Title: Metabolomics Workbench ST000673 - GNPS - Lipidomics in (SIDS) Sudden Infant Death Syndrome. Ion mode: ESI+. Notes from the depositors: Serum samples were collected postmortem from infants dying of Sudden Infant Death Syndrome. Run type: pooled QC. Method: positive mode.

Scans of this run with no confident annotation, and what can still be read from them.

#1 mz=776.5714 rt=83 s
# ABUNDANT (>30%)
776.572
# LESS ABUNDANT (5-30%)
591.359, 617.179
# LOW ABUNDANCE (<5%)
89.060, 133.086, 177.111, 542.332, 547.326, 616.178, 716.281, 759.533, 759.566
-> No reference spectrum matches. Formula: undetermined. Small ions: 133.086 C6H13O3+, 89.060 C4H9O2+. Possible markers: 133.086 (polyethylene glycol unit).

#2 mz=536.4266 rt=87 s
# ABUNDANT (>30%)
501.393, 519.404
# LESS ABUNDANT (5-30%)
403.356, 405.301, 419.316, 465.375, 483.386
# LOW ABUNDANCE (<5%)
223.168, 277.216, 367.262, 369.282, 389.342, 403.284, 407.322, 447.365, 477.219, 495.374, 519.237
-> Ion C32H58NO5+, likely [M+NH4]+ of C32H54O5; structure open.
Fragment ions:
  389.342 C26H45O2+
  403.356 C27H47O2+
  405.301 C25H41O4+
  419.316 C26H43O4+
  447.365 C32H47O+ (H11NO4 lost)
  465.375 C32H49O2+ (H9NO3 lost)
  483.386 C32H51O3+ (2 H2O + NH3 lost)
  501.393 C32H53O4+ (H2O + NH3 lost)
  519.404 C32H55O5+ (NH3 lost)

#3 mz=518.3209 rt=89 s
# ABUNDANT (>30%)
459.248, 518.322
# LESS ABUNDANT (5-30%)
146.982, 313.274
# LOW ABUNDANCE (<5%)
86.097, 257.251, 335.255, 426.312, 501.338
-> A weak lead: LPC 16:0, C24H50NO7P, [M+Na]+.
Fragment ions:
  146.982 C2H5NaO4P+
  313.274 C19H37O3+
  459.248 C21H41NaO7P+ (C3H9N lost)
  518.322 C24H50NNaO7P+ precursor

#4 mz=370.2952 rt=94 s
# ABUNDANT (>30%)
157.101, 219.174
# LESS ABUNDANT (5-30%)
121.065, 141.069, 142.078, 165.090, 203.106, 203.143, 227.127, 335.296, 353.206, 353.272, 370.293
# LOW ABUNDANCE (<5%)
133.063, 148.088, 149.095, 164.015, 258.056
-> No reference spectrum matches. Ranked ion formulas (unconfirmed): C21H40NO4+ (score 0.87, explains 56%). If right, neutral C21H36O4, [M+NH4]+. Assuming C21H40NO4+: main product ions: 227.127 C12H19O4+, 203.143 C14H19O+, 203.106 C13H15O2+, 165.090 C10H13O2+, 157.101 C12H13+, 149.095 C10H13O+, 121.065 C8H9O+.

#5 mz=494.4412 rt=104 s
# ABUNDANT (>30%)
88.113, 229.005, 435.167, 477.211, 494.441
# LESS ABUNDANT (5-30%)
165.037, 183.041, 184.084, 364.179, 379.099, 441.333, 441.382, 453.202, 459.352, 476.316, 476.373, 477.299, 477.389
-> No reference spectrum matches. Formula: undetermined. Small ions: 88.113 C5H14N+.

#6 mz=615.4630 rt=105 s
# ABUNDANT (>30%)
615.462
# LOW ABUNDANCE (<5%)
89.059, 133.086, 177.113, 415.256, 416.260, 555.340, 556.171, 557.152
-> Ion formula probably C36H64NaO6+. Another ion of the same compound would help confirm this.

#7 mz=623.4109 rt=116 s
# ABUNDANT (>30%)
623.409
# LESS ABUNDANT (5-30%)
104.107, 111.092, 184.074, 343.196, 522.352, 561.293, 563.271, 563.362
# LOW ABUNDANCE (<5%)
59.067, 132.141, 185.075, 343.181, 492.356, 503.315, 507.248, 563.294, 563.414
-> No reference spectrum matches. Formula: undetermined. Small ions: 111.092 C6H11N2+, 104.107 C5H14NO+. Possible markers: 104.107 (choline).

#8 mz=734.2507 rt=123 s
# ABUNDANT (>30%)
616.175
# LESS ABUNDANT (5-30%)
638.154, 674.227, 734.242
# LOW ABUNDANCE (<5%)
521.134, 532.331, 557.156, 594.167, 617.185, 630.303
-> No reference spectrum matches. Ranked ion formulas (unconfirmed): C31H44NO19+ (score 0.68, explains 91%). Assuming C31H44NO19+: main product ions: 674.227 C29H40NO17+, 638.154 C24H32NO19+, 616.175 C22H34NO19+. Neutral losses: C2H4O2 to 674.227.

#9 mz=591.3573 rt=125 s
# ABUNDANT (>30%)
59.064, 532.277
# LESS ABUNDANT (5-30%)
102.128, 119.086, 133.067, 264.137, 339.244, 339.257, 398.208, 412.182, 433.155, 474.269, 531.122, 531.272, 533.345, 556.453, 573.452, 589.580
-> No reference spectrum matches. Formula: undetermined. Small ions: 119.086 C9H11+, 102.128 C6H16N+.

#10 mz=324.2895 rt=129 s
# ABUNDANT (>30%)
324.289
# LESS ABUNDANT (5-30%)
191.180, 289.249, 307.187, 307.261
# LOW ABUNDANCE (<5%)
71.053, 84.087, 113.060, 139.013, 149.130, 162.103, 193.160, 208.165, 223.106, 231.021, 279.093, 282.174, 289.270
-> The ion is C20H38NO2+.

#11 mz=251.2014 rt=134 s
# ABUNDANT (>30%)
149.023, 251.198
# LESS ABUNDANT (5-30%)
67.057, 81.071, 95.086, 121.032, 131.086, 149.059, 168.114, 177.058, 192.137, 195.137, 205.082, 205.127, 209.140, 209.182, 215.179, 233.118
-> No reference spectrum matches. Formula: undetermined. Neutral losses: 2 H2O to 215.179. Small ions: 95.086 C7H11+.

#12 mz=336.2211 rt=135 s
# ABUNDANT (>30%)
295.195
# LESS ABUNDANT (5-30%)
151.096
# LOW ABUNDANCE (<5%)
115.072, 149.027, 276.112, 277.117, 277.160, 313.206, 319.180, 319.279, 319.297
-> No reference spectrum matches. Ranked ion formulas (unconfirmed): C16H34NO4S+ (score 0.44, explains 60%).

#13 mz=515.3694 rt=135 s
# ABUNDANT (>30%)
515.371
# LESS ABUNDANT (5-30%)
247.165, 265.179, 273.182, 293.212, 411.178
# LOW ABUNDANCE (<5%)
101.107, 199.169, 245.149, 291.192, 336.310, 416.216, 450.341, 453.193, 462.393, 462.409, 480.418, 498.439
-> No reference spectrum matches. Ranked ion formulas (unconfirmed): C27H51N2O7+ (score 0.19, explains 62%). Small ions: 101.107 C5H13N2+.

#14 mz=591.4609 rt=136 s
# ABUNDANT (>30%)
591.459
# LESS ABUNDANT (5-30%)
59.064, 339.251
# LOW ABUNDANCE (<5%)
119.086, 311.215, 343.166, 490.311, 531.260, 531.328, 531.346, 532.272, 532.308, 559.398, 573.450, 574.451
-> Ion formula probably C34H64NaO6+. Another ion of the same compound would help confirm this.

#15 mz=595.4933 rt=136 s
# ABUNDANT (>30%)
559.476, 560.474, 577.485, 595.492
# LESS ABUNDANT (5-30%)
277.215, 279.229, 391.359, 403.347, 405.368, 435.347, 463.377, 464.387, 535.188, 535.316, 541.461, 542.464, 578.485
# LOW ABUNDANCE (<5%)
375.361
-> Ion C36H67O6+, likely [M+H]+ of C36H66O6; structure open.
Fragment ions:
  277.215 C18H29O2+
  375.361 C26H47O+
  391.359 C26H47O2+
  435.347 C27H47O4+
  463.377 C29H51O4+
  541.461 C36H61O3+ (3 H2O lost)
  559.476 C36H63O4+ (2 H2O lost)
  577.485 C36H65O5+ (H2O lost)
  595.492 C36H67O6+ precursor

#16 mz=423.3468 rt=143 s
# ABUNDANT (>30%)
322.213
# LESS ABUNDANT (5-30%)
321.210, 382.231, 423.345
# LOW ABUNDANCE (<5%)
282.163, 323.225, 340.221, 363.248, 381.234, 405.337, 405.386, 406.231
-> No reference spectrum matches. Ranked ion formulas (unconfirmed): C26H47O4+ (score 0.65, explains 35%). If right, neutral C26H46O4, [M+H]+.

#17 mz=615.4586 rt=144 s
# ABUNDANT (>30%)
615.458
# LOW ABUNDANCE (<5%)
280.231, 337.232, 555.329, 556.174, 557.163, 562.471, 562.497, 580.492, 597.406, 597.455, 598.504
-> Ion formula probably C36H64NaO6+. Another ion of the same compound would help confirm this.

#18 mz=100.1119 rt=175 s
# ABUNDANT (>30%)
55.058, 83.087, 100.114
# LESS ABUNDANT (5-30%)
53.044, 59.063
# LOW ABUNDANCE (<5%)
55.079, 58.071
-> The ion is C6H14N+. A better scan would help confirm this.

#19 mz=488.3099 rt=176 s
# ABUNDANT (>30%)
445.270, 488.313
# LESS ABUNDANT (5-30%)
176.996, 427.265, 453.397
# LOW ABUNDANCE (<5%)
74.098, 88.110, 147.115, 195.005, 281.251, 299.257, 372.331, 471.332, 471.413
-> A weak lead: LPE O-18:1, C23H48NO6P, [M+Na]+.
Fragment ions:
  445.270 C21H43NaO6P+ (C2H5N lost)
  488.313 C23H48NNaO6P+ precursor

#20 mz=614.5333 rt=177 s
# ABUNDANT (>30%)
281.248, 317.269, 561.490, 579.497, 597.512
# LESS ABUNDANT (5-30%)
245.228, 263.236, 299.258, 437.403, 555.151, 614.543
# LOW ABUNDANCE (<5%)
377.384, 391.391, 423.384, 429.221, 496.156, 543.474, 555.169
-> Ion C36H72NO6+, likely [M+NH4]+ of C36H68O6; structure open.
Fragment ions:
  245.228 C18H29+
  263.236 C18H31O+
  281.248 C18H33O2+
  299.258 C18H35O3+
  317.269 C18H37O4+
  423.384 C27H51O3+
  561.490 C36H65O4+ (2 H2O + NH3 lost)
  579.497 C36H67O5+ (H2O + NH3 lost)
  597.512 C36H69O6+ (NH3 lost)
  614.543 C36H72NO6+ precursor

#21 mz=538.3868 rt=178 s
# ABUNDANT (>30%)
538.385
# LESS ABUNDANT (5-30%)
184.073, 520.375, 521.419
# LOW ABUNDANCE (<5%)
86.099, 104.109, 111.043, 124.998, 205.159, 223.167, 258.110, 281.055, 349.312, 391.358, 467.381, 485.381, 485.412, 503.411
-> Ion formula probably C27H57NO7P+. The call may need more than this one scan.

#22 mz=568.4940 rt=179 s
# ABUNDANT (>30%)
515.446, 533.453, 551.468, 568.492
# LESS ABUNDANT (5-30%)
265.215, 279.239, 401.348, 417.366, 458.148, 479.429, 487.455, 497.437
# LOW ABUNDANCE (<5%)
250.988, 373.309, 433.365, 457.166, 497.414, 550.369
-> Ion formula probably C34H66NO5+. The call may need more than this one scan.
Fragment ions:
  265.215 C17H29O2+
  497.437 C34H57O2+ (H9NO3 lost)
  515.446 C34H59O3+ (2 H2O + NH3 lost)
  551.468 C34H63O5+ (NH3 lost)
  568.492 C34H66NO5+ precursor

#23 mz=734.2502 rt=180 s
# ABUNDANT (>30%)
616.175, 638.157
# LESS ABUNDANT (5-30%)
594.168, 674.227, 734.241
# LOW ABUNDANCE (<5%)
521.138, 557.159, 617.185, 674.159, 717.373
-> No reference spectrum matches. Ranked ion formulas (unconfirmed): C31H44NO19+ (score 0.47, explains 92%). Neutral losses: C2H4O2 to 674.227.

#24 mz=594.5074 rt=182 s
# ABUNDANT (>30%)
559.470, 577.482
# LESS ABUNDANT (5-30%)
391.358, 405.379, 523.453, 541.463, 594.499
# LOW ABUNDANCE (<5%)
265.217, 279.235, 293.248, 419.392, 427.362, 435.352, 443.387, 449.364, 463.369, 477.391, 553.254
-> Ion C36H68NO5+, likely [M+NH4]+ of C36H64O5; structure open.
Fragment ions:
  391.358 C26H47O2+
  523.453 C36H59O2+ (H9NO3 lost)
  541.463 C36H61O3+ (2 H2O + NH3 lost)
  559.470 C36H63O4+ (H2O + NH3 lost)
  577.482 C36H65O5+ (NH3 lost)

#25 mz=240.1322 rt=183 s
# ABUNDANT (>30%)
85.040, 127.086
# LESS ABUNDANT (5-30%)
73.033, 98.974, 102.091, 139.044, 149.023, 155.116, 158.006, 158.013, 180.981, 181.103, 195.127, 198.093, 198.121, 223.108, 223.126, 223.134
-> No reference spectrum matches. Formula: undetermined. Neutral losses: C2H2O to 198.121. Small ions: 85.040 C3H5N2O+.
